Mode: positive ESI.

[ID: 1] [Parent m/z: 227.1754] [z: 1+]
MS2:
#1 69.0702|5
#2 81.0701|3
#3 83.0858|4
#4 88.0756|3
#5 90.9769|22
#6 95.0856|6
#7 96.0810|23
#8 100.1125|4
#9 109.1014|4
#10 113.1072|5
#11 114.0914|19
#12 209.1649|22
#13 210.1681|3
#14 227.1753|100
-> Ion formula probably C12H23N2O2+. Retention 2362 s.
Annotated peaks: 69.0702 C5H9+; 81.0701 C6H9+; 83.0858 C6H11+; 88.0756 C4H10NO+; 95.0856 C7H11+; 96.0810 C6H10N+; 100.1125 C6H14N+; 109.1014 C8H13+; 113.1072 C6H13N2+; 114.0914 C6H12NO+; 209.1649 C12H21N2O+ (loss of H2O); 227.1753 C12H23N2O2+ precursor

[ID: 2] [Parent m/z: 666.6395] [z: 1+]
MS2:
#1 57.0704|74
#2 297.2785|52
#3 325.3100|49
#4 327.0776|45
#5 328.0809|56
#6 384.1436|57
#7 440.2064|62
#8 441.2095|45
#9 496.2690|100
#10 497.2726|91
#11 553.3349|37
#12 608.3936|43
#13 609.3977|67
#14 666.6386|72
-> Ion formula probably C42H84NO4+. Some main peaks are unassigned, so the spectrum may be mixed. Retention 2362 s.

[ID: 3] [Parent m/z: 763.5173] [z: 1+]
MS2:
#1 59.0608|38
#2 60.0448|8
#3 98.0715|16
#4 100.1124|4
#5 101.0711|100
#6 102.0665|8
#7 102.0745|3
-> Small ions: 101.0711 C4H9N2O+, 60.0448 C2H6NO+, 59.0608 C2H7N2+. No confident formula. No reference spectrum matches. Retention 2363 s.

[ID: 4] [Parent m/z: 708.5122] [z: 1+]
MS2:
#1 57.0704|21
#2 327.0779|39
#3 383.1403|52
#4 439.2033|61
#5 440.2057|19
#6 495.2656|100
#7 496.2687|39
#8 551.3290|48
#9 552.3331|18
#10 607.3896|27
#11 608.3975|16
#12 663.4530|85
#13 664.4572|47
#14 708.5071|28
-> Losses from the precursor: C2H7N to 663.4530. Small ions: 57.0704 C4H9+. No confident formula. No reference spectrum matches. Retention 2365 s.

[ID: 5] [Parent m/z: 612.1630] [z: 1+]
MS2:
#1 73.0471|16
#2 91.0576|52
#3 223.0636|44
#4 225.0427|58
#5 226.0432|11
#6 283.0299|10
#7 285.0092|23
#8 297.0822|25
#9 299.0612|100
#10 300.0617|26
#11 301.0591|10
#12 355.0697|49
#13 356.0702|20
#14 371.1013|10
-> Likely siloxane background ion. Retention 2365 s.

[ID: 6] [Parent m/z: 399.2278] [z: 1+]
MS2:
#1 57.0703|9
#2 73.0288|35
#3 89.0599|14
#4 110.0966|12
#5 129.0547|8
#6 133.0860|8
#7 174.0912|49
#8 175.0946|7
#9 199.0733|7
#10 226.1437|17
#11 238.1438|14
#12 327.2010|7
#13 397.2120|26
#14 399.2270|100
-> Likely Mitragynine, CCC1CN2CCc3c([nH]c4cccc(OC)c34)C2CC1C(=COC)C(=O)OC or a close isomer (C23H30N2O4, [M+H]+). Retention 2367 s.
Annotated peaks: 57.0703 C4H9+; 73.0288 C3H5O2+; 110.0966 C7H12N+; 129.0547 C6H9O3+; 174.0912 C11H12NO+; 226.1437 C12H20NO3+; 238.1438 C13H20NO3+; 399.2270 C23H31N2O4+ precursor
Ranked candidates for C23H30N2O4 [M+H]+: Mitragynine, CCC1CN2CCc3c([nH]c4cccc(OC)c34)C2CC1C(=COC)C(=O)OC 0.12; not listed 0.88

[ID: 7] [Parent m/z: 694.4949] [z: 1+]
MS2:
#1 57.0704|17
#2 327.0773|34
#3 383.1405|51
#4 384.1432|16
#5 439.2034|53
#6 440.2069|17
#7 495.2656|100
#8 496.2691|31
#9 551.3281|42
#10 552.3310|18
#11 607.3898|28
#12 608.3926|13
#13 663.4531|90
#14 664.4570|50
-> Losses from the precursor: CH5N to 663.4531. Small ions: 57.0704 C4H9+. Formula candidates: C36H74NO7P2+ (87% of fragment height). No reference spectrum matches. Retention 2368 s.

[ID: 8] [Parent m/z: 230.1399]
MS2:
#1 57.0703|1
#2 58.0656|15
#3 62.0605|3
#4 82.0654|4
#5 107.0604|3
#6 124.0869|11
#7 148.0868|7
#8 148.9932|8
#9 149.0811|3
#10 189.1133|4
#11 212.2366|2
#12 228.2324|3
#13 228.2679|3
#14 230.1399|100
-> Ion formula probably C12H16N5+. Retention 2369 s.
Annotated peaks: 57.0703 C4H9+; 58.0656 C3H8N+; 82.0654 C5H8N+; 107.0604 C6H7N2+; 124.0869 C6H10N3+; 148.0868 C8H10N3+ (loss of C4H6N2); 189.1133 C10H13N4+ (loss of C2H3N); 230.1399 C12H16N5+ precursor

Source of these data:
Species: Mitragyna speciosa
Mass spectrometer: Q Exactive Plus
Material: leaf
Strain: red vein
Method: positive mode, Q Exactive Plus
Dataset: Mitragyna speciosa alkaloid fraction from MeOH crude extract
Keywords: Natural Product
